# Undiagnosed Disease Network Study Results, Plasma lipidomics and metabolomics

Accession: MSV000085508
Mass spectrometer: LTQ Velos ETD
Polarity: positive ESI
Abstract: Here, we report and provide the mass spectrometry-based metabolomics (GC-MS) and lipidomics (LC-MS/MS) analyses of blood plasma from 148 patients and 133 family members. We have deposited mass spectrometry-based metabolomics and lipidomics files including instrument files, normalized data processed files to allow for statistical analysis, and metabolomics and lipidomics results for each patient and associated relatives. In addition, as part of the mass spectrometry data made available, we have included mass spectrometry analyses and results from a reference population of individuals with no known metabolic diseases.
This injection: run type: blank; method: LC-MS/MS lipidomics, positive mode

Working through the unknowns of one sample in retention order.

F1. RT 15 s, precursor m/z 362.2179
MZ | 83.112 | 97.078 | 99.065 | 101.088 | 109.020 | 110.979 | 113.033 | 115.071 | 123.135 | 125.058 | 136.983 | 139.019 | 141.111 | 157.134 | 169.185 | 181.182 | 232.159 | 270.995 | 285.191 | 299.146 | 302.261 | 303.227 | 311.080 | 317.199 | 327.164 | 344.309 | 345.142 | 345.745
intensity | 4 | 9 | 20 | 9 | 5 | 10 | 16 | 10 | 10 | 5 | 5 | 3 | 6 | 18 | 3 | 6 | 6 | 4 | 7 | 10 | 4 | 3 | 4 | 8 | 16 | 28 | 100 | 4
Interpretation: Composition C17H32NO7+; not identified further. This scan alone may not settle the call. Much of the strong signal is not assigned to this ion.

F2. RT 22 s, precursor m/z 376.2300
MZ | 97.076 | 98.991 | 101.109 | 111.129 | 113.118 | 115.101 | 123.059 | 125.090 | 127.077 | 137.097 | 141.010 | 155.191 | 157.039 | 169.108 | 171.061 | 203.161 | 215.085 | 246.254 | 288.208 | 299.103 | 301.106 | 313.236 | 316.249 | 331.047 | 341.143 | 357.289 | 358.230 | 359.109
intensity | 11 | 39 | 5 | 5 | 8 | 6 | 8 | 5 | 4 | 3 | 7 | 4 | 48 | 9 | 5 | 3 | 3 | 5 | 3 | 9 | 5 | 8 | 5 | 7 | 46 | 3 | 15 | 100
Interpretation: Small ions: 169.108 C7H13N4O+, 97.076 C5H9N2+. No confident formula. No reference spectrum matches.

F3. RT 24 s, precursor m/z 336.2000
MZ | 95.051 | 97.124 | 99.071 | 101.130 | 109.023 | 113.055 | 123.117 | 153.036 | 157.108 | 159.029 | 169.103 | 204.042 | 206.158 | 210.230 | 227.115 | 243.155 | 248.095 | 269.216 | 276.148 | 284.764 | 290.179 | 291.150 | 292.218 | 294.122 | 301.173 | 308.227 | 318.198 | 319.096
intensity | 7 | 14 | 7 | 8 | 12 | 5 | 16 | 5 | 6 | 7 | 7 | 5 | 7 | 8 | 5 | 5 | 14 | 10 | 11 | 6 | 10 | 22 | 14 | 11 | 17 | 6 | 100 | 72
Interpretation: Small ions: 157.108 C6H13N4O+, 123.117 C9H15+. No confident formula. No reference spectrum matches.

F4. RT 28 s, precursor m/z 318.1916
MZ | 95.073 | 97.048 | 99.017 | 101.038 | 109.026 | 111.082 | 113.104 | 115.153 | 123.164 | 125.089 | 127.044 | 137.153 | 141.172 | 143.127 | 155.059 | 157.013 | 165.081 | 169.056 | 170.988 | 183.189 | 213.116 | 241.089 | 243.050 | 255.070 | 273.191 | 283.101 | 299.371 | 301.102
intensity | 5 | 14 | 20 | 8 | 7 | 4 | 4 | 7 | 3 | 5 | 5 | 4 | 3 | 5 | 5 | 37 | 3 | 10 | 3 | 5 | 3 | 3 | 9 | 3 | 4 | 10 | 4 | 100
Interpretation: Composition C15H28NO6+; not identified further. This scan alone may not settle the call. Much of the strong signal is not assigned to this ion.

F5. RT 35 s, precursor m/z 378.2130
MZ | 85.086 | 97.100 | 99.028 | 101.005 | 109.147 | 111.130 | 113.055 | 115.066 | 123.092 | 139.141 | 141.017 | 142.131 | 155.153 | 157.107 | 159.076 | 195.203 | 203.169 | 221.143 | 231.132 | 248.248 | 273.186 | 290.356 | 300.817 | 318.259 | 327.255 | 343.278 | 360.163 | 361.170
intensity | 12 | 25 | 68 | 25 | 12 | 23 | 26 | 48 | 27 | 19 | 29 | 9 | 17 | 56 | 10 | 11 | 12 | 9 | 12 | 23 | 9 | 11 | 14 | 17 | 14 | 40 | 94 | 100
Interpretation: Tentative composition C17H32NO8+. This scan alone may not settle the call. Much of the strong signal is not assigned to this ion.

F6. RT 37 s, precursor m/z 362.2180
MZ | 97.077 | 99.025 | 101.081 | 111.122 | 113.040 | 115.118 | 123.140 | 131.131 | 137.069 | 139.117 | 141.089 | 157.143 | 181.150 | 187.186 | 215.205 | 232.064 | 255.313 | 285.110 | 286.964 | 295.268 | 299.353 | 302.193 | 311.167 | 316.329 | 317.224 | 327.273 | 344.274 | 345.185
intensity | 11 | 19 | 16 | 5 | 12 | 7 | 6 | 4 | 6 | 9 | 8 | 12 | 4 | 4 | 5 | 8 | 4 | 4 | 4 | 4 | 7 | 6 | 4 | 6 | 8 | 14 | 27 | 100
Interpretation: Composition C17H32NO7+; not identified further. This scan alone may not settle the call. Much of the strong signal is not assigned to this ion.

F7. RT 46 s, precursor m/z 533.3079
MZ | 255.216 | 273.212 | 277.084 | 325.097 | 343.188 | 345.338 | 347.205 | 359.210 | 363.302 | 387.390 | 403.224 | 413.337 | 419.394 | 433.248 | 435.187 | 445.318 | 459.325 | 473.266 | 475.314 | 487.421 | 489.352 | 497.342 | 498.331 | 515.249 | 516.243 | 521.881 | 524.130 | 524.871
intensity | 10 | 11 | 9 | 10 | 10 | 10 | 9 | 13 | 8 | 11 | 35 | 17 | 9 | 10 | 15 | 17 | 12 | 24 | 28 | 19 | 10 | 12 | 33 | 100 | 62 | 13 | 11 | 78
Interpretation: Tentative composition C28H46NaO8+. This scan alone may not settle the call. Much of the strong signal is not assigned to this ion.

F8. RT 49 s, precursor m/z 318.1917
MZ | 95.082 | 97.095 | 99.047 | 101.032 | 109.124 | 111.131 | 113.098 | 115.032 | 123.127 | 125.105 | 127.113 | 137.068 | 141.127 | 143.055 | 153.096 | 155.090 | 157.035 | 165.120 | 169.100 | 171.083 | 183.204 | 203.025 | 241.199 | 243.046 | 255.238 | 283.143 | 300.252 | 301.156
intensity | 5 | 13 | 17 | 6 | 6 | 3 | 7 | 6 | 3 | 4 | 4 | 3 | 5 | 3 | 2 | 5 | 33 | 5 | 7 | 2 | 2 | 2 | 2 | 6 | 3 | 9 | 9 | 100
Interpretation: Composition C15H28NO6+; not identified further. This scan alone may not settle the call. Much of the strong signal is not assigned to this ion.

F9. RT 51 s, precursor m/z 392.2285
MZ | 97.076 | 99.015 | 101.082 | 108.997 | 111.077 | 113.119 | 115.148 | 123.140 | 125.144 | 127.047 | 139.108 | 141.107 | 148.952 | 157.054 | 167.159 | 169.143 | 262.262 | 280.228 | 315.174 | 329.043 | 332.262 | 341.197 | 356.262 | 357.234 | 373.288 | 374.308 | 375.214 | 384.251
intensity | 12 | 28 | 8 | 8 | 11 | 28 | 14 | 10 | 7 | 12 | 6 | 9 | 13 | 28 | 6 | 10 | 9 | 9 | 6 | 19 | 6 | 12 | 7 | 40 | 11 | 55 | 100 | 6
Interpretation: Small ions: 115.148 C8H19+, 97.076 C5H9N2+. No confident formula. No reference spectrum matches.

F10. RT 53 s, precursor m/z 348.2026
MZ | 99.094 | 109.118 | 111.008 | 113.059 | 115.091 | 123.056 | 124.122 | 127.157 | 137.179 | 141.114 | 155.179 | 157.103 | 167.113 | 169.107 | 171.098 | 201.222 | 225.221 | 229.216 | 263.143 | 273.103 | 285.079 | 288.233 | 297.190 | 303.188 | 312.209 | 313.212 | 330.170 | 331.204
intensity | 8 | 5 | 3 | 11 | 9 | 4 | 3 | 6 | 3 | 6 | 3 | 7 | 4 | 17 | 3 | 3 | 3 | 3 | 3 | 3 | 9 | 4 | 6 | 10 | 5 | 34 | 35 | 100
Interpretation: Tentative composition C16H30NO7+. This scan alone may not settle the call. Much of the strong signal is not assigned to this ion.

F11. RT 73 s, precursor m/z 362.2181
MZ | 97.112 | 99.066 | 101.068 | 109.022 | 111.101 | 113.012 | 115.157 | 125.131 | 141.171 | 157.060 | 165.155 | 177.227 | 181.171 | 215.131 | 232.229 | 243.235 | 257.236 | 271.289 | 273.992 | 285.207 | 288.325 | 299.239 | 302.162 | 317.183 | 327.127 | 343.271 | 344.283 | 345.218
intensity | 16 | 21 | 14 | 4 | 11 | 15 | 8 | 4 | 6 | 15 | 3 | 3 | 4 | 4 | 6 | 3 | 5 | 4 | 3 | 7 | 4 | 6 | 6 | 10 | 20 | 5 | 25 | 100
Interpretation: Composition C17H32NO7+; not identified further. This scan alone may not settle the call.

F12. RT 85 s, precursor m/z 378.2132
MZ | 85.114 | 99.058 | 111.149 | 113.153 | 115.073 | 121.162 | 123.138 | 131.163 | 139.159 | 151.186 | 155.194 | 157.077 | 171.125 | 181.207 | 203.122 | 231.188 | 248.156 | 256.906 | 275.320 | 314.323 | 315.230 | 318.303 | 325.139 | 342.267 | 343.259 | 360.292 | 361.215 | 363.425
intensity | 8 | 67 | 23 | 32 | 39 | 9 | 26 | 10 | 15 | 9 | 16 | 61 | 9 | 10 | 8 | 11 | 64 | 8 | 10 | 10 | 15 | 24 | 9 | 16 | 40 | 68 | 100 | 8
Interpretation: Tentative composition C17H32NO8+. This scan alone may not settle the call. Much of the strong signal is not assigned to this ion.

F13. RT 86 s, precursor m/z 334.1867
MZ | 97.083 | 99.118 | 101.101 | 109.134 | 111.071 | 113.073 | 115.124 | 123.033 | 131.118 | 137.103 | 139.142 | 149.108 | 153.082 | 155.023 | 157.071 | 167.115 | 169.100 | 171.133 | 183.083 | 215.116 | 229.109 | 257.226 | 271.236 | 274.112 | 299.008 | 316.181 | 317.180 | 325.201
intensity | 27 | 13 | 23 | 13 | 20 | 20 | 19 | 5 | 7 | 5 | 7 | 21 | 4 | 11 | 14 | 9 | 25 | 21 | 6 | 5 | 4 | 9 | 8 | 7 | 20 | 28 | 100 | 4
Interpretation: Small ions: 149.108 C9H13N2+, 131.118 C6H15N2O+, 115.124 C6H15N2+. No confident formula. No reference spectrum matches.

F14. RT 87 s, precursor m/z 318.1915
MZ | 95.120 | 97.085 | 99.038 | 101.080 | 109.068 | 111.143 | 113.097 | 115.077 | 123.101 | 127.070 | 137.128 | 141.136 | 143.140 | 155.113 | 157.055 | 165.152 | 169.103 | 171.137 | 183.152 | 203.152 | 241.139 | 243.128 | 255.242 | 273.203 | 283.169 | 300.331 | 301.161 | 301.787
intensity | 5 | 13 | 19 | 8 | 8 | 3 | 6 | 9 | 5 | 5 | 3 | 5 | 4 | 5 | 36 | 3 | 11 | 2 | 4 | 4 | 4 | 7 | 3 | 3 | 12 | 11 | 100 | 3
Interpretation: Tentative composition C15H28NO6+. This scan alone may not settle the call.

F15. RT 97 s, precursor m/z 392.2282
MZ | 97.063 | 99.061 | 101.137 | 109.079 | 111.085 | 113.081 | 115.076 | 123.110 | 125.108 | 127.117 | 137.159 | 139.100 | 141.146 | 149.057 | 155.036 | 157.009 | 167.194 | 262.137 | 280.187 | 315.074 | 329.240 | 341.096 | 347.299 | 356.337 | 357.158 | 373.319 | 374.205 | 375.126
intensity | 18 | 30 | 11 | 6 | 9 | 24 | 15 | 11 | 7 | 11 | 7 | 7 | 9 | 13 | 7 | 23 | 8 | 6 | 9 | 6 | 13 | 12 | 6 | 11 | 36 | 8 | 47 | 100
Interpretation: Small ions: 125.108 C7H13N2+, 115.076 C6H11O2+. No confident formula. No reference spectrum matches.

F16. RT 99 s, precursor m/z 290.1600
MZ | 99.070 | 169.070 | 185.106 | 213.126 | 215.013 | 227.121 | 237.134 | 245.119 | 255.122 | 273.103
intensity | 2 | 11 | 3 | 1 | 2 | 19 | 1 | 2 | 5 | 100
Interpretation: Composition C13H24NO6+; not identified further. This scan alone may not settle the call. Much of the strong signal is not assigned to this ion.

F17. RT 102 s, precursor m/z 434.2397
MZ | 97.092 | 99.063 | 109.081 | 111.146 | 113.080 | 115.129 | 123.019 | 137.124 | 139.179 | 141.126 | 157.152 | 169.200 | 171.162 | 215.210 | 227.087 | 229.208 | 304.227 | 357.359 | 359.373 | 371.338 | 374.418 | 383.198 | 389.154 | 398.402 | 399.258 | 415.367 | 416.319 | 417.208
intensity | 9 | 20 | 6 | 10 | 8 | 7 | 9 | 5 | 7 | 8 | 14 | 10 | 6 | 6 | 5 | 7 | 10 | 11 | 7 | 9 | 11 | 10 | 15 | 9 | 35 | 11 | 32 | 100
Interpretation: Tentative composition C20H36NO9+. This scan alone may not settle the call. Much of the strong signal is not assigned to this ion.

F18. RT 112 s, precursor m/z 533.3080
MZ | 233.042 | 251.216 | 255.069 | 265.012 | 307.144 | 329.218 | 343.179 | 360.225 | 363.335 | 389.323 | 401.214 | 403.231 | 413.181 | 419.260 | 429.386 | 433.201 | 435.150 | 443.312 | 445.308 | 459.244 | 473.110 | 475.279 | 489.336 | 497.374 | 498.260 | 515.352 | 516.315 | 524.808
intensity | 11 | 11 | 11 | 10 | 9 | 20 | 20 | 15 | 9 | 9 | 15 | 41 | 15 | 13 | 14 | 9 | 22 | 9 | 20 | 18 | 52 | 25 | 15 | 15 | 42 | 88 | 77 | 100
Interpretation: Tentative composition C28H46NaO8+. This scan alone may not settle the call. Much of the strong signal is not assigned to this ion.

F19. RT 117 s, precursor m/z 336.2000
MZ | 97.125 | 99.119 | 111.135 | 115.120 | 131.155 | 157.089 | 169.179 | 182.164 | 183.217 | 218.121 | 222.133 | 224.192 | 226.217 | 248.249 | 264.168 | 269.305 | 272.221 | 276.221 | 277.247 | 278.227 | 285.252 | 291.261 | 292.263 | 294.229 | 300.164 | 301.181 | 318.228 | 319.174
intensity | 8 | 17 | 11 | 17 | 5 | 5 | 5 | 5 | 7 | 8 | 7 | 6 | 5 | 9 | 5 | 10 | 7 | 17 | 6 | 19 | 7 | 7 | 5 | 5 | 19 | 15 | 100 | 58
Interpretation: Mass differences fit NH3 to 319.174. Small ions: 131.155 C7H19N2+. No confident formula. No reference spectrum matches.
